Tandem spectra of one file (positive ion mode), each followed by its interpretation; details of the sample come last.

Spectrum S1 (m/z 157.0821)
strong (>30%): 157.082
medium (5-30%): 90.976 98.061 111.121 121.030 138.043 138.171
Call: Ion formula probably C6H14NaO3+. Another ion of the same compound would help confirm this. RT = 4.1 min

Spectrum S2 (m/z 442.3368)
strong (>30%): 117.090 [C6H13O2+] 175.134 [C9H19O3+] 425.312 [C21H45O8+ (NH3 lost)] 442.336 [C21H48NO8+ precursor]
medium (5-30%): 101.095 [C6H13O+] 115.076 [C6H11O2+] 118.094 233.173 [C12H25O4+] 291.217 426.316
Call: [M+NH4]+ of C21H44O8; a weak lead is PPG (7), CC(O)COC(C)COC(C)COC(C)COC(C)COC(C)COC(C)CO or something close to it. Likely class: Organooxygen compounds. RT = 4.2 min.
Possible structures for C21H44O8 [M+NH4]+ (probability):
  PPG (7), CC(O)COC(C)COC(C)COC(C)COC(C)COC(C)COC(C)CO 0.22
  OCCCOCCCOCCCOCCCOCCCOCCCOCCCO 0.10
  CC(O)COCC(C)OCC(C)OCC(C)OCC(C)OCC(C)OCC(C)O 0.05
  none of these 0.63

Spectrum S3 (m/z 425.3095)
strong (>30%): 117.091 [C6H13O2+] 175.132 [C9H19O3+] 233.173 [C12H25O4+] 425.308 [C21H45O8+ precursor]
medium (5-30%): 99.079 [C6H11O+] 118.093 251.182 260.963 291.216 [C15H31O5+] 345.216
Call: [M+H]+ of C21H44O8, probably PPG (7), CC(O)COC(C)COC(C)COC(C)COC(C)COC(C)COC(C)CO. RT = 4.2 min.
Possible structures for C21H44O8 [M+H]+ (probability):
  PPG (7), CC(O)COC(C)COC(C)COC(C)COC(C)COC(C)COC(C)CO 0.85
  none of these 0.15

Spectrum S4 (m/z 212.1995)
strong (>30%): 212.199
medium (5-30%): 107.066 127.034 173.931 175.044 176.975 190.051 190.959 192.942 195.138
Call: Ion formula probably C13H26NO+. This scan alone may not settle the call. Some main peaks are unassigned, so the spectrum may be mixed. RT = 4.2 min

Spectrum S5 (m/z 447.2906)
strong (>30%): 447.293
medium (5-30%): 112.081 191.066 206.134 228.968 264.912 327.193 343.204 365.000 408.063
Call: Ion formula probably C21H44NaO8+. Another ion of the same compound would help confirm this. RT = 4.3 min

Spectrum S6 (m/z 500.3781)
strong (>30%): 117.090 [C6H13O2+] 175.132 [C9H19O3+] 233.173 [C12H25O4+] 483.352 [C24H51O9+ (NH3 lost)] 484.355 500.379 [C24H54NO9+ precursor]
medium (5-30%): 99.078 118.094 291.215 292.217
Call: [M+NH4]+ of C24H50O9; a weak lead is PPG (8), CC(O)COC(C)COC(C)COC(C)COC(C)COC(C)COC(C)COC(C)CO or something close to it. RT = 4.5 min.
Possible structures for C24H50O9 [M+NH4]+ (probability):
  PPG (8), CC(O)COC(C)COC(C)COC(C)COC(C)COC(C)COC(C)COC(C)CO 0.43
  none of these 0.57

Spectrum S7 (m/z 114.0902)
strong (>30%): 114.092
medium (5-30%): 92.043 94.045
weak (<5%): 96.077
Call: Ion formula probably C6H12NO+. RT = 4.7 min

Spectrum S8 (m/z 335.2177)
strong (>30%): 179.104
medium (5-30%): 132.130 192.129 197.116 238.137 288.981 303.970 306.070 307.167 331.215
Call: Ion formula probably C18H32NaO4+. Another ion of the same compound would help confirm this. Some main peaks are unassigned, so the spectrum may be mixed. RT = 4.7 min

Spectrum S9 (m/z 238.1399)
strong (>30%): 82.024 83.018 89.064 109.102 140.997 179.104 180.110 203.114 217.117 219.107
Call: Fragments with one fitting formula: 109.102 C8H13+. RT = 4.7 min

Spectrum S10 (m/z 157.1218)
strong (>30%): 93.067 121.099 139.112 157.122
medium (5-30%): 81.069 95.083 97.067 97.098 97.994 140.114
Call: The ion is C9H17O2+. This scan alone may not settle the call. RT = 4.7 min

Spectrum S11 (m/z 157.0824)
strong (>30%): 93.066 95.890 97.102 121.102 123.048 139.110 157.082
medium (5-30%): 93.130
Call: Ion formula probably C6H14NaO3+. Another ion of the same compound would help confirm this. Some main peaks are unassigned, so the spectrum may be mixed. RT = 4.8 min

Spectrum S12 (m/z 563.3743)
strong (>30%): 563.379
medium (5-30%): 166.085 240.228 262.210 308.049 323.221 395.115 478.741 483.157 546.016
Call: Ion formula probably C27H56NaO10+. Another ion of the same compound would help confirm this. Some main peaks are unassigned, so the spectrum may be mixed. RT = 5.0 min

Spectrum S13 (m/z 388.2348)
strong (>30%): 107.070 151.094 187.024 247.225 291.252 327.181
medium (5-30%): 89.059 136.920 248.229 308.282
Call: Fragments with one fitting formula: 107.070 C4H11O3+, 89.059 C4H9O2+. Possible markers: 89.059 (polyethylene glycol unit). RT = 5.2 min

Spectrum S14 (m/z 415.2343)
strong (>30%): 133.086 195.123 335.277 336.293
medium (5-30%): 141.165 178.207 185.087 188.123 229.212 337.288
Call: Losses from the precursor: SO3 to 335.277. RT = 5.2 min

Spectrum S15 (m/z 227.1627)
strong (>30%): 111.079 153.126 [C10H17O+ (C3H6O2 lost)] 195.136 [C12H19O2+ (CH4O lost)] 209.153 [C13H21O2+ (H2O lost)]
medium (5-30%): 97.063 135.116 [C10H15+ (C3H8O3 lost)] 149.133 [C11H17+ (C2H6O3 lost)] 177.127 [C12H17O+ (CH6O2 lost)] 196.140 227.162 [C13H23O3+ precursor]
Call: Ion C13H23O3+, likely [M+H]+ of C13H22O3; structure open. This scan alone may not settle the call. RT = 5.3 min

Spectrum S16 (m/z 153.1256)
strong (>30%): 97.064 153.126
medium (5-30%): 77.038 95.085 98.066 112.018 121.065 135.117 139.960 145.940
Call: Losses from the precursor: C4H8 to 97.064. RT = 5.4 min

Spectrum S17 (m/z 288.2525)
strong (>30%): 106.086 [C4H12NO2+] 288.253 [C16H34NO3+ precursor]
medium (5-30%): 88.074 [C4H10NO+] 111.117 [C8H15+] 120.953 123.004 209.190 [C14H25O+ (C2H9NO2 lost)] 227.198 229.200 270.234
Call: [M+H]+ of C16H33NO3; a weak lead is Lauryl diethanolamide, CCCCCCCCCCCC(=O)N(CCO)CCO or something close to it. Likely class: Fatty Acyls. RT = 5.4 min.
Possible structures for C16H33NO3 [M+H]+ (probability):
  Lauryl diethanolamide, CCCCCCCCCCCC(=O)N(CCO)CCO 0.62
  none of these 0.38

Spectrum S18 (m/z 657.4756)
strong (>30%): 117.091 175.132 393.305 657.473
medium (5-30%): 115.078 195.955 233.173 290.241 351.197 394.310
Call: Ion formula probably C33H69O12+. This spectrum alone may not be enough to confirm it. RT = 5.5 min

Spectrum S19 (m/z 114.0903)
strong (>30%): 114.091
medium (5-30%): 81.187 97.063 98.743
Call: The ion is C6H12NO+. This scan alone may not settle the call. RT = 5.7 min

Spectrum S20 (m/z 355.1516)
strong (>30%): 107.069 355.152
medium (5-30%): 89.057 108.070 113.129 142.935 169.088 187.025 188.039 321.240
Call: Fragments with one fitting formula: 107.069 C4H11O3+. RT = 5.8 min

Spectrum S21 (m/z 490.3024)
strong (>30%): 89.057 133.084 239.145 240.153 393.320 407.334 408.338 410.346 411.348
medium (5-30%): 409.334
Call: Losses from the precursor: SO3 to 410.346. RT = 5.8 min

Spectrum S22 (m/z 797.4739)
strong (>30%): 319.282 [C18H39O4+] 320.287
medium (5-30%): 133.086 [C6H13O3+] 151.096 [C6H15O4+] 321.287 399.238 487.230
weak (<5%): 319.337 [C23H43+] 385.287 [C29H37+] 483.200
Call: Ion formula probably C36H77O14S2+. Another ion of the same compound would help confirm this. RT = 6.0 min

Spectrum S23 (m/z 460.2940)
strong (>30%): 363.311 [C20H43O5+ (H3NO3S lost)]
medium (5-30%): 89.060 [C4H9O2+] 133.086 [C6H13O3+] 177.112 [C8H17O4+] 195.123 [C8H19O5+] 364.314 365.314 380.336 381.336
weak (<5%): 169.196
Call: [M+NH4]+ of C20H42O8S; a weak lead is CCCCCCCCCCCCOCCOCCOCCOCCOS(=O)(=O)O or something close to it. Likely class: Organic sulfuric acids and derivatives. RT = 6.0 min.
Possible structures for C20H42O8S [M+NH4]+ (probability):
  CCCCCCCCCCCCOCCOCCOCCOCCOS(=O)(=O)O 0.63
  none of these 0.37

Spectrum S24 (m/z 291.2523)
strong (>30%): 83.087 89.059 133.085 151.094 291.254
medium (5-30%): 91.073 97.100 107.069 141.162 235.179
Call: Ion C16H35O4+, likely [M+H]+ of C16H34O4; structure open. Some main peaks are unassigned, so the spectrum may be mixed. RT = 6.1 min

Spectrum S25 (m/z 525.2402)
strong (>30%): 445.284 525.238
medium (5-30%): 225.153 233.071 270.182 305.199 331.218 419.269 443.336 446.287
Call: Losses from the precursor: SO3 to 445.284. RT = 6.2 min

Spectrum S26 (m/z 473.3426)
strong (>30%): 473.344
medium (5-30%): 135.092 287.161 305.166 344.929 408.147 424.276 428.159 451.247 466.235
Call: Ion formula probably C24H50NaO7+. Another ion of the same compound would help confirm this. RT = 6.3 min

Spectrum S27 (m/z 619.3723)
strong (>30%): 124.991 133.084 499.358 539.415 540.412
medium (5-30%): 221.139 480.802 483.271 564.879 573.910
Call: Ion formula probably C28H59O12S+. Another ion of the same compound would help confirm this. Some main peaks are unassigned, so the spectrum may be mixed. RT = 6.4 min

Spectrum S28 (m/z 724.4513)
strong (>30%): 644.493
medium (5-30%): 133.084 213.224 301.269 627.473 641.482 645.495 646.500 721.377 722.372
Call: Losses from the precursor: SO3 to 644.493. RT = 6.4 min

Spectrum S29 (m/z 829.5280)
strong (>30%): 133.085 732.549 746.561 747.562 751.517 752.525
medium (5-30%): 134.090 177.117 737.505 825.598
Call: No annotation. RT = 6.5 min

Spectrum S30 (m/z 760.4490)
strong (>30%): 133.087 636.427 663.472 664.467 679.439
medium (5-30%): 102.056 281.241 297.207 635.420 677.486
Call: Fragments with one fitting formula: 102.056 C4H8NO2+. RT = 6.5 min

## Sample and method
Source given for the study: Homo sapiens
Mass spectrometer: maXis
Method: UPLC-Q-TOF maXis positive mode
Material: personal beauty product
Project: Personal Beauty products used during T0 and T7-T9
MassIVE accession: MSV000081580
